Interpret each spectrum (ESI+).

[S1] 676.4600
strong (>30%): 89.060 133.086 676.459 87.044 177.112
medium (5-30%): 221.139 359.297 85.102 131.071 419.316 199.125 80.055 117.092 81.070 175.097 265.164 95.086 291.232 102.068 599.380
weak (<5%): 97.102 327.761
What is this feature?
By mass alone: 133.086 C6H13O3+, 131.071 C6H11O3+, 89.060 C4H9O2+, 87.044 C4H7O2+, 81.070 C6H9+. Often a marker: 133.086 (polyethylene glycol unit), 89.060 (polyethylene glycol unit); isomers are possible. tR 7.4 min.

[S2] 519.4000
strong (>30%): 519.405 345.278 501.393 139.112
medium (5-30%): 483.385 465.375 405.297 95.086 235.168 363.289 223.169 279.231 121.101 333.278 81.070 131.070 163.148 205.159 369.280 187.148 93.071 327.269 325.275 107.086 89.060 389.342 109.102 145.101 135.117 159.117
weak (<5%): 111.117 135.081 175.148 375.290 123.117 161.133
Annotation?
By mass alone: 163.148 C12H19+, 161.133 C12H17+, 159.117 C12H15+, 145.101 C11H13+, 139.112 C9H15O+, 135.117 C10H15+, 135.081 C9H11O+, 131.070 C6H11O3+, 123.117 C9H15+, 121.101 C9H13+, 111.117 C8H15+, 109.102 C8H13+, 107.086 C8H11+, 95.086 C7H11+, 89.060 C4H9O2+, 81.070 C6H9+. tR 7.4 min.

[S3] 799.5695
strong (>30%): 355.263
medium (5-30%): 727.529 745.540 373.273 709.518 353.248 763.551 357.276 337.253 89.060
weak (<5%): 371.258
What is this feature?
By mass alone: 89.060 C4H9O2+. tR 7.5 min.

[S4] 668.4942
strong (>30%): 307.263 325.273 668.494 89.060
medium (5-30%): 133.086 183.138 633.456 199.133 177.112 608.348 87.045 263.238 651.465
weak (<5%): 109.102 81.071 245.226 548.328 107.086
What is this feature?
By mass alone: 133.086 C6H13O3+, 89.060 C4H9O2+. Often a marker: 133.086 (polyethylene glycol unit), 89.060 (polyethylene glycol unit); isomers are possible. tR 7.5 min.

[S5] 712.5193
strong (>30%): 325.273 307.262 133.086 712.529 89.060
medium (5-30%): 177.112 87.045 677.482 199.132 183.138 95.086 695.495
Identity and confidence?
By mass alone: 133.086 C6H13O3+, 89.060 C4H9O2+. Often a marker: 133.086 (polyethylene glycol unit), 89.060 (polyethylene glycol unit); isomers are possible. tR 7.5 min.

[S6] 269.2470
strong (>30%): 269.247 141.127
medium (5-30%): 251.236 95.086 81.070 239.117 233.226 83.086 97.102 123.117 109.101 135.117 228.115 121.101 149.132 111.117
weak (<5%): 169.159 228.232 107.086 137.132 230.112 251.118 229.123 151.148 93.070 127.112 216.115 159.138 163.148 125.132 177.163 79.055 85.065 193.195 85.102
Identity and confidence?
By mass alone: 169.159 C11H21O+, 151.148 C11H19+, 141.127 C9H17O+, 137.132 C10H17+, 127.112 C8H15O+, 125.132 C9H17+, 123.117 C9H15+, 111.117 C8H15+, 109.101 C8H13+, 97.102 C7H13+, 95.086 C7H11+, 83.086 C6H11+, 81.070 C6H9+. tR 7.5 min.

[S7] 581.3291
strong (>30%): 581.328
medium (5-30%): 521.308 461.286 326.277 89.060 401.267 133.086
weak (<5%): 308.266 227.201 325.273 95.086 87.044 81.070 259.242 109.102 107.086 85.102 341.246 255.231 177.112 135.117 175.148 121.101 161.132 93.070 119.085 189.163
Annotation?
By mass alone: 133.086 C6H13O3+, 109.102 C8H13+, 107.086 C8H11+, 95.086 C7H11+, 89.060 C4H9O2+, 87.044 C4H7O2+, 81.070 C6H9+. Often a marker: 133.086 (polyethylene glycol unit), 89.060 (polyethylene glycol unit); isomers are possible. tR 7.5 min.

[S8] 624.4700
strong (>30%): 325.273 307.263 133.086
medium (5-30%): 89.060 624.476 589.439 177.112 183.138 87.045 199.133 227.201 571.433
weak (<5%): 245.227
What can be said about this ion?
By mass alone: 133.086 C6H13O3+, 89.060 C4H9O2+. Often a marker: 133.086 (polyethylene glycol unit), 89.060 (polyethylene glycol unit); isomers are possible. tR 7.5 min.

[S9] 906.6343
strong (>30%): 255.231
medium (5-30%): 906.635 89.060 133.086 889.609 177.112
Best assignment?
By mass alone: 133.086 C6H13O3+, 89.060 C4H9O2+. Often a marker: 133.086 (polyethylene glycol unit), 89.060 (polyethylene glycol unit); isomers are possible. tR 7.5 min.

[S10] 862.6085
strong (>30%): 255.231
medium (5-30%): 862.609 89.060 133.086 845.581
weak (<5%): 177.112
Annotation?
By mass alone: 133.086 C6H13O3+, 89.060 C4H9O2+. Often a marker: 89.060 (polyethylene glycol unit); isomers are possible. tR 7.5 min.

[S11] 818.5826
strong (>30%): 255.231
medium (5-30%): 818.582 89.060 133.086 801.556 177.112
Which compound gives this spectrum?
By mass alone: 133.086 C6H13O3+, 89.060 C4H9O2+. tR 7.5 min.

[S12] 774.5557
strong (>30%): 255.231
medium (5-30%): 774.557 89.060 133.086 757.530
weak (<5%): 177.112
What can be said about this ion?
By mass alone: 133.086 C6H13O3+, 89.060 C4H9O2+. tR 7.6 min.

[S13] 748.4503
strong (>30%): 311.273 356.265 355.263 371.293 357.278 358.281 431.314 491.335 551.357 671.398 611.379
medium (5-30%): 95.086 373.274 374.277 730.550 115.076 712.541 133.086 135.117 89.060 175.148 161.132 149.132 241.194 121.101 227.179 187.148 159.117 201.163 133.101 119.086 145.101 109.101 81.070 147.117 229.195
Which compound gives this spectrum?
By mass alone: 161.132 C12H17+, 159.117 C12H15+, 149.132 C11H17+, 147.117 C11H15+, 145.101 C11H13+, 135.117 C10H15+, 133.101 C10H13+, 133.086 C6H13O3+, 121.101 C9H13+, 119.086 C9H11+, 115.076 C6H11O2+, 109.101 C8H13+, 95.086 C7H11+, 89.060 C4H9O2+, 81.070 C6H9+. Often a marker: 133.086 (polyethylene glycol unit), 89.060 (polyethylene glycol unit); isomers are possible. tR 7.6 min.

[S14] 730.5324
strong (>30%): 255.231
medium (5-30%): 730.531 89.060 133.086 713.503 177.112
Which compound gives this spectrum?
By mass alone: 133.086 C6H13O3+, 89.060 C4H9O2+. tR 7.6 min.

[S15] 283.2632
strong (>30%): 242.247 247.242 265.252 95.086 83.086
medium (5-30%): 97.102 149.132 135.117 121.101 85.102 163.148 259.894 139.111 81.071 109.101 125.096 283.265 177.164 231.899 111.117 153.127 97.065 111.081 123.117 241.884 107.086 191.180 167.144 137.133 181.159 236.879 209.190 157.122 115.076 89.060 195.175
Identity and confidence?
By mass alone: 167.144 C11H19O+, 157.122 C9H17O2+, 153.127 C10H17O+, 139.111 C9H15O+, 137.133 C10H17+, 125.096 C8H13O+, 123.117 C9H15+, 115.076 C6H11O2+, 111.117 C8H15+, 111.081 C7H11O+, 109.101 C8H13+, 97.102 C7H13+, 97.065 C6H9O+, 95.086 C7H11+, 89.060 C4H9O2+, 85.102 C6H13+, 83.086 C6H11+. tR 7.6 min.

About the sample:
Species: Homo sapiens
MS platform: Q Exactive
Study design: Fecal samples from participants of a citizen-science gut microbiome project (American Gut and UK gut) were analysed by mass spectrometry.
Material: feces
Method: Q Exactive
Project: AMG SeedGrant
Accession: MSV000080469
